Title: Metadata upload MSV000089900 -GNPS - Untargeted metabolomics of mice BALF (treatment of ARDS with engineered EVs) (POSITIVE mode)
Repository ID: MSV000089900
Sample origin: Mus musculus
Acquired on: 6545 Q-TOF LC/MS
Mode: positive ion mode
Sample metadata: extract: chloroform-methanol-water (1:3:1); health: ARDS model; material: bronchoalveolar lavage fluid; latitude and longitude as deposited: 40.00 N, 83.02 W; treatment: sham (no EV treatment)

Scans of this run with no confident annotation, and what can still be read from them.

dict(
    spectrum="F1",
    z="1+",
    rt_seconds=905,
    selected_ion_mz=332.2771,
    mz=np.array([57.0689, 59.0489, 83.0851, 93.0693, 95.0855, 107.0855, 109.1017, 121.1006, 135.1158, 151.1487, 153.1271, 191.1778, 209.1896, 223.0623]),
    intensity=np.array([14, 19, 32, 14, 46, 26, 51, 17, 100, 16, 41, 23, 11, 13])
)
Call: C18H38NO4+; most likely C18H34O4 as [M+NH4]+. No structure assigned.
Peak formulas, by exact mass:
- 153.1271 C10H17O+
- 135.1158 C10H15+
- 121.1006 C9H13+
- 109.1017 C8H13+
- 107.0855 C8H11+
- 95.0855 C7H11+
- 93.0693 C7H9+
- 83.0851 C6H11+
- 59.0489 C3H7O+
- 57.0689 C4H9+
Structure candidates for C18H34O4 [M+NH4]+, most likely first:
- CC(C)CC(C)(C#CC(C)(CC(C)C)OCCO)OCCO, p=0.29
- not listed, p=0.71

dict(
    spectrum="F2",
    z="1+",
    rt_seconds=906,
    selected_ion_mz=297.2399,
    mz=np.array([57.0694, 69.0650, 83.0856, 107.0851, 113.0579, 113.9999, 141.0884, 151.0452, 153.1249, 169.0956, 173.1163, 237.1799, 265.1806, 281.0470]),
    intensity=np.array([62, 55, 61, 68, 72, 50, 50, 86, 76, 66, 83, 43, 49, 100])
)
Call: Tentative composition C18H33O3+. A better scan would help confirm this. Much of the strong signal is not assigned to this ion.

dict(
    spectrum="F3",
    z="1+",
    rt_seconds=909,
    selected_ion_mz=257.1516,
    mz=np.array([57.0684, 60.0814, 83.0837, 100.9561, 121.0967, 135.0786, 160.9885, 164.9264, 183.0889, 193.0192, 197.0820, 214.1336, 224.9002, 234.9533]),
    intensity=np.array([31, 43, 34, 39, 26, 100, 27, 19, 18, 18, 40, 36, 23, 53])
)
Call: No annotation.

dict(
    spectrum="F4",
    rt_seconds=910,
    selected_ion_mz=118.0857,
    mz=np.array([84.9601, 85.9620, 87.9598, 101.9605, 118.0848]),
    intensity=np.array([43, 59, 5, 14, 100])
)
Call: Likely inorganic or metal-containing ion.

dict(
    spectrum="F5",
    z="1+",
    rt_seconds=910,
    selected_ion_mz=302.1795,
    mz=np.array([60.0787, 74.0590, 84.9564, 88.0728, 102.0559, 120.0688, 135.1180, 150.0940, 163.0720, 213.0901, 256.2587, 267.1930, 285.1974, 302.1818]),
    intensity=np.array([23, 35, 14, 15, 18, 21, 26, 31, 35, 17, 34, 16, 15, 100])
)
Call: Unknown.

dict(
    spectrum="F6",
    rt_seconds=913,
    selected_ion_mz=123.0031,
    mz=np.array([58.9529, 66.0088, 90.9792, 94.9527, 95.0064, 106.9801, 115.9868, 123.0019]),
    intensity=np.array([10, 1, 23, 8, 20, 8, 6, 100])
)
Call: Likely inorganic or metal-containing ion.

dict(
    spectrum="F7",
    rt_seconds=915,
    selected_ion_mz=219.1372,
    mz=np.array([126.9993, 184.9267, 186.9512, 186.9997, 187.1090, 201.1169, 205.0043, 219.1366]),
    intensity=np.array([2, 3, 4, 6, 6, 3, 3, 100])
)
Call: Tentative composition C14H19O2+.

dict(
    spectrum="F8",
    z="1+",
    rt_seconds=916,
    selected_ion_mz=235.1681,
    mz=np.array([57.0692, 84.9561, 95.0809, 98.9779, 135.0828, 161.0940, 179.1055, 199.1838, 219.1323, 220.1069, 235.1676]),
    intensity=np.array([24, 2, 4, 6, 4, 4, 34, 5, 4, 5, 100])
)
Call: C15H23O2+; most likely C15H22O2 as [M+H]+. No structure assigned. A better scan would help confirm this.
Peak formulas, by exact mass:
- 235.1676 precursor
- 179.1055 C11H15O2+
- 57.0692 C4H9+
Structure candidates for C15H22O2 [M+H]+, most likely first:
- Petasol, C=C(C)C1CC2(C)C(=CC1=O)CCC(O)C2C, p=0.32
- 3,5-Ditert-butyl-4-hydroxybenzaldehyde, CC(C)(C)c1cc(C=O)cc(C(C)(C)C)c1O, p=0.06
- not listed, p=0.62
